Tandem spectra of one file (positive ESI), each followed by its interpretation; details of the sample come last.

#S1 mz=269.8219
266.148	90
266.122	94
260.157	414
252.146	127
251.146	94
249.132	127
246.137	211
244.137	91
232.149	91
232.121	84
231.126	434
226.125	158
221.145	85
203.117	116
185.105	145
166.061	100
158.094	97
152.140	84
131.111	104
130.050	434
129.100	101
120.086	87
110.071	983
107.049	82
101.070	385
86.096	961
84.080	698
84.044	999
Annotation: Formula: undetermined. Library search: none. RT = 35 s

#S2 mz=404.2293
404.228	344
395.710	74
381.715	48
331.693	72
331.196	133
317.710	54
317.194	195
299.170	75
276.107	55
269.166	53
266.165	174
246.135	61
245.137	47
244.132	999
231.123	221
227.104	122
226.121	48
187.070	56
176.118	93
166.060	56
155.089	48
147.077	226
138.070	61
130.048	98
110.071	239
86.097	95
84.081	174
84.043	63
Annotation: Low-mass fragments fit 86.097 C5H12N+, 84.081 C5H10N+. Commonly read as 84.081 (lysine or pipecolate immonium), though other structures fit. Formula: undetermined. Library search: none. RT = 36 s

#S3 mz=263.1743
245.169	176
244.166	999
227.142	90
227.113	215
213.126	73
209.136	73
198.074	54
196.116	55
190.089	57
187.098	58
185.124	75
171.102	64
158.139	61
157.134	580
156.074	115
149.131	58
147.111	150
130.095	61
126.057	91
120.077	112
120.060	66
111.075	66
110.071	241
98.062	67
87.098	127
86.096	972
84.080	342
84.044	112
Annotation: Low-mass fragments fit 86.096 C5H12N+, 84.080 C5H10N+. Commonly read as 86.096 (leucine or isoleucine immonium), 84.080 (lysine or pipecolate immonium), though other structures fit. Formula: undetermined. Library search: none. RT = 43 s

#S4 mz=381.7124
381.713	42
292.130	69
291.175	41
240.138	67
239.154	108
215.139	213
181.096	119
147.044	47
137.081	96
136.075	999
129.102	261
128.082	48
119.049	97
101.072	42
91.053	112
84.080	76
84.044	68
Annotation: Low-mass fragments fit 84.080 C5H10N+, 84.044 C4H6NO+. Formula: undetermined. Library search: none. RT = 39 s

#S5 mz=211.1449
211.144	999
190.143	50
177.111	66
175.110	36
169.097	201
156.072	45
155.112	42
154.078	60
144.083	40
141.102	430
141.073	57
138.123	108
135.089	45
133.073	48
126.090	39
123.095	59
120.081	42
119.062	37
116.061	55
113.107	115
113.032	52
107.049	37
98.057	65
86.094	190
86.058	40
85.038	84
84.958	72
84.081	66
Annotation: Ion formula probably C11H19N2O2+. RT = 43 s.
Peak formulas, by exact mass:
- 211.144 C11H19N2O2+ (precursor)
- 169.097 C8H13N2O2+ (loss of C3H6)
- 141.102 C7H13N2O+ (loss of C4H6O)
- 126.090 C7H12NO+ (loss of C4H7NO)
- 120.081 C8H10N+ (loss of C3H9NO2)
- 113.107 C6H13N2+ (loss of C5H6O2)
- 107.049 C7H7O+ (loss of C4H12N2O)
- 85.038 C3H5N2O+ (loss of C8H14O)
- 84.081 C5H10N+ (loss of C6H9NO2)

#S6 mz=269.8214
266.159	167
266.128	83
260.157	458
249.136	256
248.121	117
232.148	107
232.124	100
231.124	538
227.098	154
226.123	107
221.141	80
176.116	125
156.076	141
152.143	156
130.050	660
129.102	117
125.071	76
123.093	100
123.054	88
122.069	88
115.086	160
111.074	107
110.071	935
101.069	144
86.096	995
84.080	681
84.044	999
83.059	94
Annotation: Formula: undetermined. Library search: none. RT = 34 s

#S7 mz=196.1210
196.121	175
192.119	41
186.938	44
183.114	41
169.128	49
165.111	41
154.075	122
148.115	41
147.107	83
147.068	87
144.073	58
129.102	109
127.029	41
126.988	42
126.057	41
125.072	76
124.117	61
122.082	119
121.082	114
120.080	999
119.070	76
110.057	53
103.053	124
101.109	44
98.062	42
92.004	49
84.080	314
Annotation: Formula: undetermined. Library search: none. RT = 38 s

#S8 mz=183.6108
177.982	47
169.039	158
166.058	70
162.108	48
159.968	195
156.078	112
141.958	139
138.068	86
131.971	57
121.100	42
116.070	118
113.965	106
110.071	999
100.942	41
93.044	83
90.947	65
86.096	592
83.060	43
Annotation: Formula: undetermined. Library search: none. RT = 33 s

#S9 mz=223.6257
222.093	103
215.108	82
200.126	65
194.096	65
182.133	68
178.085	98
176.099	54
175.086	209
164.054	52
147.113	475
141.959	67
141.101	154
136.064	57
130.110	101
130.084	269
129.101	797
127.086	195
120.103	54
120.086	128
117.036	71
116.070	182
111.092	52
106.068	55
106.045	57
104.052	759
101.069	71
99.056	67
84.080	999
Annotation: Formula: undetermined. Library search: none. RT = 34 s

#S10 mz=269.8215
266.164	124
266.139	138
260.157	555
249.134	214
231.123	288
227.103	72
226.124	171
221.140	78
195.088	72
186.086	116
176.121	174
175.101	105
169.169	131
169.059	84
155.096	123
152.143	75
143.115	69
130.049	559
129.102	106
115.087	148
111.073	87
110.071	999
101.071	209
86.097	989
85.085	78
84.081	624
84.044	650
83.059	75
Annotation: Formula: undetermined. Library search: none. RT = 35 s

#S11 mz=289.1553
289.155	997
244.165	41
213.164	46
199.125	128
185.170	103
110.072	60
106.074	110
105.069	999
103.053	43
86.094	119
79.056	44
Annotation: Ion formula probably C16H21N2O3+. This scan alone may not settle the call. RT = 43 s.
Peak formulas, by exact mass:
- 289.155 C16H21N2O3+ (precursor)
- 105.069 C8H9+ (loss of C8H12N2O3)
- 103.053 C8H7+ (loss of C8H14N2O3)

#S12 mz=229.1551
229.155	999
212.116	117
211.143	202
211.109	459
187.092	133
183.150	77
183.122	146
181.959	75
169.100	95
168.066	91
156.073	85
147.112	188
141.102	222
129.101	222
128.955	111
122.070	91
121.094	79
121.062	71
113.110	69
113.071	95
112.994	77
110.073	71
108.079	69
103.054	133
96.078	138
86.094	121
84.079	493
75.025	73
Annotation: Ion formula probably C11H21N2O3+. RT = 41 s

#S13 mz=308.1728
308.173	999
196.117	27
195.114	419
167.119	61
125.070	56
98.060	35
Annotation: Ion C14H22N5O3+, likely [M+H]+ of C14H21N5O3; structure open. RT = 35 s.
Peak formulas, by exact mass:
- 308.173 C14H22N5O3+ (precursor)
- 195.114 C10H15N2O2+ (loss of C4H7N3O)
- 167.119 C9H15N2O+ (loss of C5H7N3O2)
- 125.070 C6H9N2O+ (loss of C8H13N3O2)
- 98.060 C5H8NO+

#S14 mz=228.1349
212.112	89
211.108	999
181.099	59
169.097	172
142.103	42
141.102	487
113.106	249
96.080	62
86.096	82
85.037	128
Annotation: Ion C10H18N3O3+, likely [M+H]+ of C10H17N3O3; structure open. Class: Carboxylic acids and derivatives. RT = 43 s.
Peak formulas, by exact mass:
- 211.108 C10H15N2O3+ (loss of NH3)
- 169.097 C8H13N2O2+ (loss of C2H5NO)
- 141.102 C7H13N2O+ (loss of C3H5NO2)
- 113.106 C6H13N2+ (loss of C4H5NO3)
- 96.080 C6H10N+ (loss of C4H8N2O3)
- 86.096 C5H12N+ (loss of C5H6N2O3)
Ranked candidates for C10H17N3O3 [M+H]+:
- Cordycedipeptide A, CCC(C)C1NC(=O)C(CC(N)=O)NC1=O, p=0.39
- CC(C)CC1NC(=O)C(CC(N)=O)NC1=O, p=0.20
- not listed, p=0.41

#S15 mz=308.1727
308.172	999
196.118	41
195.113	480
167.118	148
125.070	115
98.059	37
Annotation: Ion C14H22N5O3+, likely [M+H]+ of C14H21N5O3; structure open. RT = 34 s.
Peak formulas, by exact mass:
- 308.172 C14H22N5O3+ (precursor)
- 195.113 C10H15N2O2+ (loss of C4H7N3O)
- 167.118 C9H15N2O+ (loss of C5H7N3O2)
- 125.070 C6H9N2O+ (loss of C8H13N3O2)
- 98.059 C5H8NO+

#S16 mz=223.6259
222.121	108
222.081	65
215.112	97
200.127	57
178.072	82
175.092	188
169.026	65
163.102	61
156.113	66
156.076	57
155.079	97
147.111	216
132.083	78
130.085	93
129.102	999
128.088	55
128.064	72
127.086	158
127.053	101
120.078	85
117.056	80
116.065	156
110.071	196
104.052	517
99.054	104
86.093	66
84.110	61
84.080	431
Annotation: Formula: undetermined. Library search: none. RT = 35 s

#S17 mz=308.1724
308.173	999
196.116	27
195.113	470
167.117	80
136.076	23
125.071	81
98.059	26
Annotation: Ion C14H22N5O3+, likely [M+H]+ of C14H21N5O3; structure open. RT = 36 s.
Peak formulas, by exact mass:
- 308.173 C14H22N5O3+ (precursor)
- 195.113 C10H15N2O2+ (loss of C4H7N3O)
- 167.117 C9H15N2O+ (loss of C5H7N3O2)
- 136.076 C8H10NO+ (loss of C6H12N4O2)
- 125.071 C6H9N2O+ (loss of C8H13N3O2)
- 98.059 C5H8NO+

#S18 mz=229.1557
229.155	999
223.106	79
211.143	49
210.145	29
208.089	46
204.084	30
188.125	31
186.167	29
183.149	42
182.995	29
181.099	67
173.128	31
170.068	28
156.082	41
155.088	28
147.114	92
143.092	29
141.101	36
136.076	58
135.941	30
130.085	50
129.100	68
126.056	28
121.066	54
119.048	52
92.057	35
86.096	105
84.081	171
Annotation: Composition C11H21N2O3+; not identified further. This scan alone may not settle the call. RT = 40 s

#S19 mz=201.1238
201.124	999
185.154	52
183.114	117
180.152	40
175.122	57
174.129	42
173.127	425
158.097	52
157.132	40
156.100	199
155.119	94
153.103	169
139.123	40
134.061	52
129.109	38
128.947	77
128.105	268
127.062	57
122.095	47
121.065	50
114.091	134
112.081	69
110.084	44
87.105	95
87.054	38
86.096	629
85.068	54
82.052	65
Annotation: Ion C9H17N2O3+, likely [M+H]+ of C9H16N2O3; structure open. RT = 42 s.
Peak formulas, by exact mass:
- 201.124 C9H17N2O3+ (precursor)
- 183.114 C9H15N2O2+ (loss of H2O)
- 173.127 C8H17N2O2+ (loss of CO)
- 157.132 C8H17N2O+ (loss of CO2)
- 155.119 C8H15N2O+ (loss of CH2O2)
- 153.103 C8H13N2O+ (loss of CH4O2)
- 139.123 C8H15N2+ (loss of CH2O3)
- 134.061 C8H8NO+ (loss of CH9NO2)
- 122.095 C8H12N+ (loss of CH5NO3)
- 121.065 C8H9O+ (loss of CH8N2O2)
- 114.091 C6H12NO+ (loss of C3H5NO2)
- 87.054 C3H7N2O+ (loss of C6H10O2)
- 86.096 C5H12N+ (loss of C4H5NO3)
Ranked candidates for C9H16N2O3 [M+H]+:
- CC(C)CC1N=C(O)C(CO)N=C1O, p=0.30
- Cyclo-(Ile-Ser), CCC(C)C1NC(=O)C(CO)NC1=O, p=0.26
- not listed, p=0.44

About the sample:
Organism or sample type: Escherichia coli
Acquired on: maXis 4G
Sample: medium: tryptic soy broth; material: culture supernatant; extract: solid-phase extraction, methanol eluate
Dataset: AMG Bloom Attack
Repository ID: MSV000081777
